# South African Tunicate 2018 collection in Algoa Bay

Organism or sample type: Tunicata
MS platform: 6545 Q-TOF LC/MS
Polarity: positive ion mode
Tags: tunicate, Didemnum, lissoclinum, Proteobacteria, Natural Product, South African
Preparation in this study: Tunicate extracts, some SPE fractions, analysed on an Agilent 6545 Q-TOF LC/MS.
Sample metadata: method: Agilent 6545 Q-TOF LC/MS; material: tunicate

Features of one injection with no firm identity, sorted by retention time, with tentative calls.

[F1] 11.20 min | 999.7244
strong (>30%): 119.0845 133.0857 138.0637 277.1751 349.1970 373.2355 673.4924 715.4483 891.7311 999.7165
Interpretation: No formula scored well. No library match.

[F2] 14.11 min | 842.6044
strong (>30%): 783.5291 [C45H77NaO7P+ (C3H9N lost)] 842.6024 [C48H86NNaO7P+ (precursor)]
medium (5-30%): 86.0965 [C5H12N+] 124.0859 146.9817 [C2H5NaO4P+] 184.0713 659.5306 784.5305 785.5451 [C45H79NaO7P+ (C3H7N lost)]
weak (<5%): 786.5474
Interpretation: Ion C48H86NNaO7P+, likely [M+Na]+ of C48H86NO7P; structure open. Likely class: Glycerophospholipids.

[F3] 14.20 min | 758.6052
strong (>30%): 184.0729 [C5H15NO4P+]
medium (5-30%): 758.6042 [C43H85NO7P+ (precursor)]
weak (<5%): 185.0756
Interpretation: Ion formula probably C43H85NO7P+. Likely class: Glycerophospholipids.

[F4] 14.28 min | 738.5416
strong (>30%): 738.5410 [C40H78NNaO7P+ (precursor)]
medium (5-30%): 83.0850 [C6H11+] 145.9985 [C2H6NNaO3P+] 164.0076 [C2H8NNaO4P+] 597.5193 [C38H70NaO3+] 695.5008 [C38H73NaO7P+ (C2H5N lost)] 696.5012
weak (<5%): 293.2849 [C20H37O+] 361.2737 [C23H37O3+] 598.5240
Interpretation: Ion formula probably C40H78NNaO7P+. Likely class: Glycerophospholipids.

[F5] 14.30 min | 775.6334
strong (>30%): 184.0733 [C5H15NO4P+] 775.6317 [C43H88N2O7P+ (precursor)]
medium (5-30%): 185.0772
weak (<5%): 186.0765
Interpretation: Tentatively the lipid SM 38:1;O3 (C43H87N2O7P, [M+H]+).

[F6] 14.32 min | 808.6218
strong (>30%): 184.0735 [C5H15NO4P+] 808.6191 [C47H87NO7P+ (precursor)]
medium (5-30%): 86.0958 [C5H12N+] 146.9816 185.0774
weak (<5%): 125.0002 196.0721 625.5179 749.5062 750.5119
Interpretation: Ion formula probably C47H87NO7P+.

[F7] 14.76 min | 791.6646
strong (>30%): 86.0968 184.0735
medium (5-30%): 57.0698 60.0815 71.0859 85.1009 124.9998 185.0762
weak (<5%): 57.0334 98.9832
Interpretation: By mass alone: 86.0968 C5H12N+, 85.1009 C6H13+, 71.0859 C5H11+, 60.0815 C3H10N+, 57.0698 C4H9+. No formula scored well. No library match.

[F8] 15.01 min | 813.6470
strong (>30%): 184.0729
medium (5-30%): 57.0700 [C4H9+] 60.0800 [C3H10N+] 86.0963 [C5H12N+] 207.9974 [C3H8NNaO6P+] 630.5806
weak (<5%): 104.1056 125.0004 185.0781 631.5821
Interpretation: Ion formula probably C44H91N2NaO7P+.

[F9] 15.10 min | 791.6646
strong (>30%): 184.0725 [C5H15NO4P+] 609.5234 [C34H74O6P+] 791.6653 [C44H92N2O7P+ (precursor)]
medium (5-30%): 57.0345 185.0774 359.2577 [C23H35O3+] 610.5272 652.5321 769.3821 771.4263
Interpretation: Tentatively the lipid PC O-36:1 (C44H88NO7P, [M+NH4]+).

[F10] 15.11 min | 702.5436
strong (>30%): 67.0542 [C5H7+] 69.0706 [C5H9+] 71.0859 [C5H11+] 79.0536 [C6H7+] 85.1004 [C6H13+] 95.0836 184.0721 [C9H12O4+•] 298.3097 [C19H40NO+] 325.2731 [C20H37O3+] 339.2898 [C21H39O3+]
Interpretation: Ion formula probably C39H77NO7P+.

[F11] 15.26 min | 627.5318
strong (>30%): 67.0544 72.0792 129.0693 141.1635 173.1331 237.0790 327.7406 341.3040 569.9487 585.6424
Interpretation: Ion formula probably C41H71O4+. The call may need more than this one scan. Some main peaks are unassigned, so the spectrum may be mixed.
